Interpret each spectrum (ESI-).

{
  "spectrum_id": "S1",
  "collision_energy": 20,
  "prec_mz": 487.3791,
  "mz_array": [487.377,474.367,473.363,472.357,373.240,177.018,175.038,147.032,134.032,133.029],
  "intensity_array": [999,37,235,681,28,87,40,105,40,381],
  "ann": ["precursor","","","","C23H33O4-","C9H5O4-","","","","C8H5O2-"]
}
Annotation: Tentatively henicosyl 3-(4-hydroxy-3-methoxyphenyl)prop-2-enoate, CCCCCCCCCCCCCCCCCCCCCOC(=O)C=Cc1ccc(O)c(OC)c1 or a related isomer (C31H52O4, [M-H]-). Class: Cinnamic acids and derivatives. Confidence 0.52. Elutes at 4.6 min.
Chance of each structure for C31H52O4 [M-H]-: henicosyl 3-(4-hydroxy-3-methoxyphenyl)prop-2-enoate, CCCCCCCCCCCCCCCCCCCCCOC(=O)C=Cc1ccc(O)c(OC)c1, p=0.52; other, p=0.48

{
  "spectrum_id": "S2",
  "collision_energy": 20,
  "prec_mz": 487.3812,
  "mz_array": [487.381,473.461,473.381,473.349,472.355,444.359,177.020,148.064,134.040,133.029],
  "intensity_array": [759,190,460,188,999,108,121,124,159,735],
  "ann": ["precursor","","","","","","C9H5O4-","","","C8H5O2-"]
}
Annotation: Ion formula probably C31H51O4-. Confidence 0.58. Elutes at 4.6 min.
Chance of each structure for C31H52O4 [M-H]-: henicosyl 3-(4-hydroxy-3-methoxyphenyl)prop-2-enoate, CCCCCCCCCCCCCCCCCCCCCOC(=O)C=Cc1ccc(O)c(OC)c1, p=0.20; other, p=0.80

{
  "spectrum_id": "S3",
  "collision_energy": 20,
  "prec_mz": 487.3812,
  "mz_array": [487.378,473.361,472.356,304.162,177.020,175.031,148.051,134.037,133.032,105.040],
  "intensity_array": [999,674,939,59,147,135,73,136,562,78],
  "ann": ["precursor","C30H49O4- (loss of CH2)","","","C9H5O4-","","","","",""]
}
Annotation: Likely formula C31H52O4 ([M-H]-, ion C31H51O4-). Class: Cinnamic acids and derivatives. This scan alone may not settle the call. Confidence 0.92. Elutes at 4.6 min.
Chance of each structure for C31H52O4 [M-H]-: henicosyl 3-(4-hydroxy-3-methoxyphenyl)prop-2-enoate, CCCCCCCCCCCCCCCCCCCCCOC(=O)C=Cc1ccc(O)c(OC)c1, p=0.48; other, p=0.52

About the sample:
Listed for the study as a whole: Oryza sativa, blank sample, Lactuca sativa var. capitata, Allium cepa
Mass spectrometer: Waters Xevo G2 Q-Tof
Sample metadata: tissue: subterranean tuber epidermis; cultivar: Danshaku; organism: Solanum tuberosum
Project: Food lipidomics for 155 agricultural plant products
